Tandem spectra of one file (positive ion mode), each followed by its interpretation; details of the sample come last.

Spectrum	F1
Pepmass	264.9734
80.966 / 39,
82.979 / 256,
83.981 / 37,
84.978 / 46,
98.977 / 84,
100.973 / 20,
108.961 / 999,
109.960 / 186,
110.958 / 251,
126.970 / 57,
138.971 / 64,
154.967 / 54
Reads as inorganic or metal-containing ion. Eluted at 29 s.

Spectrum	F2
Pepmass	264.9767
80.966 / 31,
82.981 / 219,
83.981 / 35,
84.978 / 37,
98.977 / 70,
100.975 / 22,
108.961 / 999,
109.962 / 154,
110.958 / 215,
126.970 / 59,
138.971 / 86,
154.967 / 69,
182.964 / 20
Reads as inorganic or metal-containing ion. Eluted at 31 s.

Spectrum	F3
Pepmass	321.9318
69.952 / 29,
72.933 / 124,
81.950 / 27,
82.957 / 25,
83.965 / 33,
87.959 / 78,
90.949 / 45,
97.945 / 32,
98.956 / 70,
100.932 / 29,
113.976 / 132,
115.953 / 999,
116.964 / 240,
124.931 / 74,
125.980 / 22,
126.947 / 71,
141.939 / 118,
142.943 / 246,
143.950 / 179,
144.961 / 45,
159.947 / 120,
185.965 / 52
Reads as inorganic or metal-containing ion. Eluted at 82 s.

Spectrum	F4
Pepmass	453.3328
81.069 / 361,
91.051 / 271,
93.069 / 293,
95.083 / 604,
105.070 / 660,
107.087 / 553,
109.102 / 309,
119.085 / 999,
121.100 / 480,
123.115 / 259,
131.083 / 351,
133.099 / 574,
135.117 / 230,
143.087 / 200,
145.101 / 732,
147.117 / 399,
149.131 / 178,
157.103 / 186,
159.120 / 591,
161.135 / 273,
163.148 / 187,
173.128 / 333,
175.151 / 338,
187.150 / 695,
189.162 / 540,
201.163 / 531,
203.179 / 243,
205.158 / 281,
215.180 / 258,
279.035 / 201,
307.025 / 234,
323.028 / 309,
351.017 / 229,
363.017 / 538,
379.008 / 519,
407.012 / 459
Tentatively C=C(C)C1CCC2(C(=O)O)CCC3(C)C(CCC4C5(C)CCC(=O)C(C)(C)C5C(O)CC43C)C12 or a related isomer (C30H46O4, [M+H-H2O]+). Likely class: Prenol lipids. Eluted at 296 s.
Fragment ions: m/z 81.069 C6H9+; m/z 93.069 C7H9+; m/z 105.070 C8H9+; m/z 109.102 C8H13+; m/z 119.085 C9H11+; m/z 121.100 C9H13+; m/z 123.115 C9H15+; m/z 131.083 C10H11+; m/z 133.099 C10H13+; m/z 135.117 C10H15+; m/z 145.101 C11H13+; m/z 147.117 C11H15+; m/z 149.131 C11H17+; m/z 163.148 C12H19+; m/z 189.162 C14H21+; m/z 201.163 C15H21+; m/z 203.179 C15H23+; m/z 205.158 C14H21O+; m/z 215.180 C16H23+
Possible structures (probability): C=C(C)C1CCC2(C(=O)O)CCC3(C)C(CCC4C5(C)CCC(=O)C(C)(C)C5C(O)CC43C)C12 as [M+H-H2O]+ (0.33); CC(C)C1C2CC3(CCC4(C)C(=CCC5C6(C)CCC(=O)C(C)(C)C6CCC54C)C13)C(=O)O2 as [M+H]+ (0.04); not listed (0.63)

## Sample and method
Sample origin: Terminalia catappa
Acquired on: Xevo G2-S QTof
Latitude and longitude as deposited: 32.88 N, 117.23 W
Extract: hot water (100 °C, 30 min)
Material: leaf water extract
Data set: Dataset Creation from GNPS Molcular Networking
